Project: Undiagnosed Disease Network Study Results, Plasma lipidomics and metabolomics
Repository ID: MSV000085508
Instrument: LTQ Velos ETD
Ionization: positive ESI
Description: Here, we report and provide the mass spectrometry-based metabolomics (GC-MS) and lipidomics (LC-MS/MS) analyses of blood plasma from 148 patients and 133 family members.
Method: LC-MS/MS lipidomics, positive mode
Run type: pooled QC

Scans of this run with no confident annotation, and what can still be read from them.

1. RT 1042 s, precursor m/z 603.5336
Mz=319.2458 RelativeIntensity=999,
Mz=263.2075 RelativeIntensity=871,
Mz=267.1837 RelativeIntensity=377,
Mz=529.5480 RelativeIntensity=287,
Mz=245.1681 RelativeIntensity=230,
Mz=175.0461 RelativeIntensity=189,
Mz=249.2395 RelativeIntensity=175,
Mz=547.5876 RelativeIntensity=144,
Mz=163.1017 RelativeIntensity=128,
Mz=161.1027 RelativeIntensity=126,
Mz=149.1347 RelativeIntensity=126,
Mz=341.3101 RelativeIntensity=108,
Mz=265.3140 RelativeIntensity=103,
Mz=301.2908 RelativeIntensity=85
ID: Tentative composition C39H71O4+.

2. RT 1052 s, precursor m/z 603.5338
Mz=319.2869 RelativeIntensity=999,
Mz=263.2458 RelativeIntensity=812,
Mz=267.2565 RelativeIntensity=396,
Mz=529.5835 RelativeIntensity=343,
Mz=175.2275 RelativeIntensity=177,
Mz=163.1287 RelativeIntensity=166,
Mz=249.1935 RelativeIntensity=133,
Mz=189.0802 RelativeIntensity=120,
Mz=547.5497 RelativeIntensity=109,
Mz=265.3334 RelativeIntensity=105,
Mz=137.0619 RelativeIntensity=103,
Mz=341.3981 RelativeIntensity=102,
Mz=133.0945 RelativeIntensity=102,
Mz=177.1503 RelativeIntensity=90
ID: Tentative composition C39H71O4+. This scan alone may not settle the call.

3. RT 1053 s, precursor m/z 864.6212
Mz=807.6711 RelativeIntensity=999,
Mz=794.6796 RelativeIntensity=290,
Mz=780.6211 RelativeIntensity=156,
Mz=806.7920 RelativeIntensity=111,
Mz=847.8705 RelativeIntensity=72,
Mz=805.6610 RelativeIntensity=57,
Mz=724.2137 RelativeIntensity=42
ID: Tentative composition C46H90NO11S+. This scan alone may not settle the call. Much of the strong signal is not assigned to this ion.

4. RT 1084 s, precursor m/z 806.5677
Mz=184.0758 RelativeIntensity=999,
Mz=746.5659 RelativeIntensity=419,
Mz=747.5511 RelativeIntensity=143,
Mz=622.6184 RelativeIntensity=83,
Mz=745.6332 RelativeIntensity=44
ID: Likely formula C46H80NO8P ([M+H]+, ion C46H81NO8P+).
Fragment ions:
  184.0758 C12H10NO+

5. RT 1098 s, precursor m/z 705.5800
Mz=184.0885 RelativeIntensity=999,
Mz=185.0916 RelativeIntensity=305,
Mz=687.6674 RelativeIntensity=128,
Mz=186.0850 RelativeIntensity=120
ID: Tentative composition C40H82O7P+. This scan alone may not settle the call.
Fragment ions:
  184.0885 C13H12O+•

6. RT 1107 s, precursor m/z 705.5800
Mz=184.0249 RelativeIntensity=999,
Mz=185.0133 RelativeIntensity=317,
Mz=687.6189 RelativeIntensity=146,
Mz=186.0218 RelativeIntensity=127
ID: Tentative composition C40H82O7P+. This scan alone may not settle the call. Much of the strong signal is not assigned to this ion.

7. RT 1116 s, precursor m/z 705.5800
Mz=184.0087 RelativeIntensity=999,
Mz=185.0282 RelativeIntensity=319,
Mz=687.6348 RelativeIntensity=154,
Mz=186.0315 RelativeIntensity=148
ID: Tentative composition C40H82O7P+. This scan alone may not settle the call.

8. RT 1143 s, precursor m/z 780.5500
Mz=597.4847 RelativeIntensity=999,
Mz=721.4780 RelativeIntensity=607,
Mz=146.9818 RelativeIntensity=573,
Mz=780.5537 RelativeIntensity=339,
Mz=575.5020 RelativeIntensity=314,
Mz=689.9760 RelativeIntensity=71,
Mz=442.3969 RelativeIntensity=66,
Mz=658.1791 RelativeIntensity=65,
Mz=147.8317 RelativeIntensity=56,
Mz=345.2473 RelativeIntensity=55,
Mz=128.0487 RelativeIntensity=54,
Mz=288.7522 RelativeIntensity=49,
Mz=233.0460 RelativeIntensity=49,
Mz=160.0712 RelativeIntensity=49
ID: Likely formula C42H80NO8P ([M+Na]+, ion C42H80NNaO8P+). Class: Glycerophospholipids.
Fragment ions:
  128.0487 C9H6N+
  146.9818 C2H5NaO4P+
  721.4780 C39H71NaO8P+ (C3H9N lost)
  780.5537 precursor

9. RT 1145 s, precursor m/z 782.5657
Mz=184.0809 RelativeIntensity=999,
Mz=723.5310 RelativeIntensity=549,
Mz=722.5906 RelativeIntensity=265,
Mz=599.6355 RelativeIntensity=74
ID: Tentative composition C44H81NO8P+.

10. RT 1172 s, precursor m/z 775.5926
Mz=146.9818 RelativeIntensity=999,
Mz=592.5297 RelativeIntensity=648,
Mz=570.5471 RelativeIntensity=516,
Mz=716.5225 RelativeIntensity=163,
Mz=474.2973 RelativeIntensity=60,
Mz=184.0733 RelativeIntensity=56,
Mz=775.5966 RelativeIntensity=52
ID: Tentative composition C42H84N2O8P+. This scan alone may not settle the call.
Fragment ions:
  184.0733 C5H15NO4P+
  474.2973 C24H45NO6P+
  570.5471 C35H72NO4+
  592.5297 C37H70NO4+
  716.5225 C39H75NO8P+ (C3H9N lost)
  775.5966 precursor

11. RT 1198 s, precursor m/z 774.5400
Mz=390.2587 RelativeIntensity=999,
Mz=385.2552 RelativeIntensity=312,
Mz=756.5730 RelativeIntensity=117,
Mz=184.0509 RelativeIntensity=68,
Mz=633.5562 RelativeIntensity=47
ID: Tentative composition C45H77NO7P+. This scan alone may not settle the call.

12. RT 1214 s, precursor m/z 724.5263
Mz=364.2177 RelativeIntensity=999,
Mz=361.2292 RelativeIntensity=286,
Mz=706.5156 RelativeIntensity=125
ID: Probably PE 36:3, C41H76NO8P, as [M+H-H2O]+. This scan alone may not settle the call.
Fragment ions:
  706.5156 C41H73NO6P+ (H2O lost)

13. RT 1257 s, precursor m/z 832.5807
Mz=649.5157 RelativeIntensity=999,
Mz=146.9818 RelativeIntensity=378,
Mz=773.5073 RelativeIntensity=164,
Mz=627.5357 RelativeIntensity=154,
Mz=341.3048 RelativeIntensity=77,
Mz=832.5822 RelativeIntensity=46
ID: A weak lead: PC 38:4, C46H84NO8P, [M+Na]+.
Fragment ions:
  146.9818 C2H5NaO4P+
  341.3048 C21H41O3+
  627.5357 C41H71O4+
  773.5073 C43H75NaO8P+ (C3H9N lost)
  832.5822 precursor

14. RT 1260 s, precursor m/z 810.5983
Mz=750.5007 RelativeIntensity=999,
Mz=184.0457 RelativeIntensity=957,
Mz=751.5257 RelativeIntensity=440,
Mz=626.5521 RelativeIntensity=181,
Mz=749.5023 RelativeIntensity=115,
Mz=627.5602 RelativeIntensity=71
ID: Ion formula C46H85NO8P+; adduct and structure open. This scan alone may not settle the call.

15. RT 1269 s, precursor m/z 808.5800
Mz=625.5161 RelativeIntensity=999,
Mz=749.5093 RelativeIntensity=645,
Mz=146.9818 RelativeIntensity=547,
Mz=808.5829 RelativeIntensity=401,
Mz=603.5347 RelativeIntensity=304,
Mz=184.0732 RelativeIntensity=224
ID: Tentative composition C44H84NNaO8P+. Class: Glycerophospholipids.
Fragment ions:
  146.9818 C2H5NaO4P+
  603.5347 C39H71O4+
  749.5093 C41H75NaO8P+ (C3H9N lost)
  808.5829 precursor

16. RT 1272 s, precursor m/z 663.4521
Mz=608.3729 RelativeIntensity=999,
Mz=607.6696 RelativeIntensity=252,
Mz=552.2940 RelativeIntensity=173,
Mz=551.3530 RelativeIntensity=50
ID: Ion formula C42H64O4P+; adduct and structure open. This scan alone may not settle the call. Much of the strong signal is not assigned to this ion.

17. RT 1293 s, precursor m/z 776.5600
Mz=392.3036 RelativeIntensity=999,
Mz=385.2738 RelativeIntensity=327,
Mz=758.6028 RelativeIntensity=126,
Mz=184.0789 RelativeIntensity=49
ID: Tentative composition C45H79NO7P+. Class: Glycerophospholipids.
Fragment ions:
  385.2738 C25H37O3+

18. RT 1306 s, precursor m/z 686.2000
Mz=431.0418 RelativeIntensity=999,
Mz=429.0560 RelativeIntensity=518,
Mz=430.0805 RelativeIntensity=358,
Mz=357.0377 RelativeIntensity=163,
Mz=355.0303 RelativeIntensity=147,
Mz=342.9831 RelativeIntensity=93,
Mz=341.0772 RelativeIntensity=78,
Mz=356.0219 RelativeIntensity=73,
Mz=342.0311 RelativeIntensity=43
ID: Reads as siloxane background ion. This scan alone may not settle the call.

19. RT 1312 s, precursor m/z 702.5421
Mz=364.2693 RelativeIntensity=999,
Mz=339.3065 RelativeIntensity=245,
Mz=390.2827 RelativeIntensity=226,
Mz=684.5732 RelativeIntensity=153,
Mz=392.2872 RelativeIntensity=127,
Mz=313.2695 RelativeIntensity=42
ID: Ion formula C39H77NO7P+; adduct and structure open. This scan alone may not settle the call.

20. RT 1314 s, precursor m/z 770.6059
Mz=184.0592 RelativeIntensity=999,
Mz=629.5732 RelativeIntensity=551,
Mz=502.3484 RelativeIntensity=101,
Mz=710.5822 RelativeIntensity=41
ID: Tentative composition C44H85NO7P+. This scan alone may not settle the call.

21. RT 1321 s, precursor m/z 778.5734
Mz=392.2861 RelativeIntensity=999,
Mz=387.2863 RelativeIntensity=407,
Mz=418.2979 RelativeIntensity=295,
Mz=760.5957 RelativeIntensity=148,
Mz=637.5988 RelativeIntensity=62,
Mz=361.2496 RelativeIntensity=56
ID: Ion formula C45H81NO7P+; adduct and structure open.

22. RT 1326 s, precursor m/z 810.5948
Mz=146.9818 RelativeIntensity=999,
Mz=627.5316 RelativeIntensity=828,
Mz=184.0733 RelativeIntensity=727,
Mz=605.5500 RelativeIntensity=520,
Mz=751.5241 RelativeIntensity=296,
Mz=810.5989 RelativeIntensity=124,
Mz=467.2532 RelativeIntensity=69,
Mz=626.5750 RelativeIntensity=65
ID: Tentative composition C44H86NNaO8P+. This scan alone may not settle the call.
Fragment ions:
  146.9818 C2H5NaO4P+
  467.2532 C23H41NaO6P+
  751.5241 C41H77NaO8P+ (C3H9N lost)
  810.5989 precursor

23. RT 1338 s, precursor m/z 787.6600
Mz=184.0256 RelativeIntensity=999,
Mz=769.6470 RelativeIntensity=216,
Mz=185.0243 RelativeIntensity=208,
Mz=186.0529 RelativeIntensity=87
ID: Tentative composition C45H90N2O6P+. What was isolated is the M+2 isotope of that ion.

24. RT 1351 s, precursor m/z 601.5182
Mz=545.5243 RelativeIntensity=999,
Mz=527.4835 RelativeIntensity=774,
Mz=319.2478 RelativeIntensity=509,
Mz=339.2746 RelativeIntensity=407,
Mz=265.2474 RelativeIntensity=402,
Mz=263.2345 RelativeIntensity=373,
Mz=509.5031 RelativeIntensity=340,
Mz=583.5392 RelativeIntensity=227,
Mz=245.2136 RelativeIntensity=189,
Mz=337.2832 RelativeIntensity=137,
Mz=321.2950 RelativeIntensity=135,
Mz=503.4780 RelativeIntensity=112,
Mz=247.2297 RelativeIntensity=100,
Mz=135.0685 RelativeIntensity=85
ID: Tentative composition C39H69O4+.

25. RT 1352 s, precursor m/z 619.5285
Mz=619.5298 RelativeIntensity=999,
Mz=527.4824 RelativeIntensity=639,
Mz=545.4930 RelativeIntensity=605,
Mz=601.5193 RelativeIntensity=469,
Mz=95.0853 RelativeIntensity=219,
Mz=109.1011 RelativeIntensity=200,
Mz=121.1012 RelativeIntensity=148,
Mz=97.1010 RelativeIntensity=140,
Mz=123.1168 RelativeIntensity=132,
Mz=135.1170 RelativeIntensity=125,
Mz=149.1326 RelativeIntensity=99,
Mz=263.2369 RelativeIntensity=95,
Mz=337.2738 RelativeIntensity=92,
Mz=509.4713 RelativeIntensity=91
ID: Likely formula C39H70O5 ([M+H]+, ion C39H71O5+).
Fragment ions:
  95.0853 C7H11+
  97.1010 C7H13+
  109.1011 C8H13+
  121.1012 C9H13+
  123.1168 C9H15+
  135.1170 C10H15+
  149.1326 C11H17+
  263.2369 C18H31O+
  337.2738 C21H37O3+
  509.4713 C36H61O+
  527.4824 C36H63O2+ (C3H8O3 lost)
  545.4930 C36H65O3+ (C3H6O2 lost)
  601.5193 C39H69O4+ (H2O lost)
  619.5298 precursor

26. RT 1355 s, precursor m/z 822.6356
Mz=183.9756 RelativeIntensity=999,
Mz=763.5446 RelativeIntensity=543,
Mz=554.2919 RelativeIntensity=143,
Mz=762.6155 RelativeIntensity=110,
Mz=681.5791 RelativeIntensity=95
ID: Tentative composition C48H89NO7P+. This scan alone may not settle the call.

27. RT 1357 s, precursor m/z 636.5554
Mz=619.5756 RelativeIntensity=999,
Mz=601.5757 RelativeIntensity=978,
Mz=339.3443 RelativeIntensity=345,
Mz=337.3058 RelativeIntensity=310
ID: Reads as inorganic or metal-containing ion.

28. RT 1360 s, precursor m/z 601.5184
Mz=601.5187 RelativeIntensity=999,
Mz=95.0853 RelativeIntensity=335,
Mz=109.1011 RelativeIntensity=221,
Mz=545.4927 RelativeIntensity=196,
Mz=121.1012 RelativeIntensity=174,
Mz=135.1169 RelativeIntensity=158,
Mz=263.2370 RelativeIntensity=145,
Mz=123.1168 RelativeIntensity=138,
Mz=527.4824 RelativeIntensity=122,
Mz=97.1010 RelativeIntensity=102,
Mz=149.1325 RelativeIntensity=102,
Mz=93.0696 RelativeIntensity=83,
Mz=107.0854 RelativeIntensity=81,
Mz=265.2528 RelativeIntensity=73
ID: Likely formula C39H70O5 ([M+H-H2O]+, ion C39H69O4+).
Fragment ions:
  93.0696 C7H9+
  95.0853 C7H11+
  97.1010 C7H13+
  107.0854 C8H11+
  109.1011 C8H13+
  121.1012 C9H13+
  123.1168 C9H15+
  135.1169 C10H15+
  149.1325 C11H17+
  263.2370 C18H31O+
  265.2528 C18H33O+
  527.4824 C36H63O2+ (C3H6O2 lost)
  545.4927 C36H65O3+ (C3H4O lost)
  601.5187 precursor

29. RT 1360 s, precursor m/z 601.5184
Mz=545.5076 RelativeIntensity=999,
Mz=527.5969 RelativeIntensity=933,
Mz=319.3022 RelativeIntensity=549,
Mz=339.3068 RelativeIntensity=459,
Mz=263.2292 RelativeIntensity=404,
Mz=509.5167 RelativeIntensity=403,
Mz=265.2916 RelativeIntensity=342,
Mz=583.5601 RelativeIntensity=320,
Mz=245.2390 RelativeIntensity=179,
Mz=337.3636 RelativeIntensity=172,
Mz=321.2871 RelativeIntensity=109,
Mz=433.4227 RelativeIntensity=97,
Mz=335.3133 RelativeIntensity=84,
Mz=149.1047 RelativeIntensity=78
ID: Tentative composition C39H69O4+. Much of the strong signal is not assigned to this ion.
